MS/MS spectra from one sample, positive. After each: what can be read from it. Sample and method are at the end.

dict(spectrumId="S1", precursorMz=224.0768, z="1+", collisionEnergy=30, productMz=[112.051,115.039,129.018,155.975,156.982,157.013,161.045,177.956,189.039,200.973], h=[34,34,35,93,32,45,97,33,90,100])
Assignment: C7H14NO7+; most likely C7H10O7 as [M+NH4]+. No structure assigned. Elutes at 2.1 min.

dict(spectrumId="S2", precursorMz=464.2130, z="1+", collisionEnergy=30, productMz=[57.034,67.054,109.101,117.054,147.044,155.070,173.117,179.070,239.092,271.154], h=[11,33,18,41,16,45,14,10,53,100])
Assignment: Ion formula probably C20H34NO11+. Estimated probability 0.66. Elutes at 2.1 min.
Fragment ions: 271.154 C14H23O5+ | 239.092 C12H15O5+ | 179.070 C10H11O3+ | 173.117 C9H17O3+ | 155.070 C8H11O3+ | 147.044 C9H7O2+ | 117.054 C5H9O3+ | 109.101 C8H13+ | 67.054 C5H7+ | 57.034 C3H5O+

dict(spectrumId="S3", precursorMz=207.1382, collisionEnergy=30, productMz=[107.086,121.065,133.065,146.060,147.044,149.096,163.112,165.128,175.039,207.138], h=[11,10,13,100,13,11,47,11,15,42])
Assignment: Ion formula C13H19O2+; adduct and structure open. The spectrum may be mixed. Elutes at 2.1 min.

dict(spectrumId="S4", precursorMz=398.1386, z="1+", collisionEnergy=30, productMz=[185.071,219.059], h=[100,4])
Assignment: C17H24N3O6S+; most likely C17H20N2O6S as [M+NH4]+. No structure assigned. A better scan would help confirm this. Estimated probability 0.76. Elutes at 2.2 min.
Fragment ions: 185.071 C11H9N2O+

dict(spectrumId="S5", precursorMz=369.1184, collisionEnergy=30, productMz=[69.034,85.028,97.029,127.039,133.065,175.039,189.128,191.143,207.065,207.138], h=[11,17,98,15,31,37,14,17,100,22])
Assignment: [M+H-H2O]+ of C17H22O10; a weak lead is Sinapoylhexoside, COc1cc(C=CC(=O)OC2OC(CO)C(O)C(O)C2O)cc(OC)c1O or something close to it. Estimated probability 0.60. The spectrum may be mixed. Elutes at 2.2 min.
Possible structures for C17H22O10 [M+H-H2O]+ (probability): Sinapoylhexoside, COc1cc(C=CC(=O)OC2OC(CO)C(O)C(O)C2O)cc(OC)c1O 21% | COc1cc(C=CC(=O)OC2C(O)C(O)OC(CO)C2O)cc(OC)c1O 7% | COc1cc(C=CC(=O)OCC(O)C(O)C(O)C(O)C=O)cc(OC)c1O 4% | none of these 68%
Fragment ions: 207.138 C13H19O2+ | 207.065 C11H11O4+ | 191.143 C13H19O+ | 189.128 C13H17O+ | 175.039 C10H7O3+ | 133.065 C9H9O+ | 127.039 C6H7O3+ | 97.029 C5H5O2+ | 85.028 C4H5O2+ | 69.034 C4H5O+

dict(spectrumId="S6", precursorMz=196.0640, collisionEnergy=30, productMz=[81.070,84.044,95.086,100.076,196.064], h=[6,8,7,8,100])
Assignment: [M+H]+ of C6H13NO4S, probably MES, O=S(=O)(O)CCN1CCOCC1. Estimated probability 0.75. The spectrum may be mixed. Elutes at 2.2 min.
Possible structures for C6H13NO4S [M+H]+ (probability): MES, O=S(=O)(O)CCN1CCOCC1 75% | none of these 25%
Fragment ions: 196.064 C6H14NO4S+ (precursor) | 100.076 C5H10NO+ methylene-morpholinium | 84.044 C4H6NO+ | 81.070 C6H9+

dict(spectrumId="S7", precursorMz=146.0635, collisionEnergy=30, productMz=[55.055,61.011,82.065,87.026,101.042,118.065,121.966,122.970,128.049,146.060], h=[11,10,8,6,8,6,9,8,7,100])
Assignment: Mass differences fit CH3NO to 101.042. Fragments with one fitting formula: 82.065 C5H8N+, 55.055 C4H7+. No confident formula. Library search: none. Elutes at 2.2 min.

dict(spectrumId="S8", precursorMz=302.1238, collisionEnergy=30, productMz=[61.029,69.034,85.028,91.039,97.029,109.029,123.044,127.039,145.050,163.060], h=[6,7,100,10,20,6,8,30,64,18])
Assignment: [M+NH4]+ of C13H16O7; probably Benzoyl-beta-D-glucoside, O=C(OC1OC(CO)C(O)C(O)C1O)c1ccccc1 or a near isomer. Estimated probability 0.70. The spectrum may be mixed. Elutes at 2.2 min.
Possible structures for C13H16O7 [M+NH4]+ (probability): Benzoyl-beta-D-glucoside, O=C(OC1OC(CO)C(O)C(O)C1O)c1ccccc1 70% | O=C(OC(CO)C1OC(O)C(O)C1O)c1ccccc1 3% | none of these 27%
Fragment ions: 163.060 C6H11O5+ | 145.050 C6H9O4+ | 127.039 C6H7O3+ | 123.044 C7H7O2+ | 109.029 C6H5O2+ | 97.029 C5H5O2+ | 91.039 C3H7O3+ | 85.028 C4H5O2+ | 69.034 C4H5O+ | 61.029 C2H5O2+

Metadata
Organism: Arabidopsis thaliana
Acquired on: Thermo Q Exactive HF hybrid Orbitrap
Method: HILIC amide, positive mode
Material: plant tissue
Dataset: Arabidopsis Nit1 knockout metabolomics
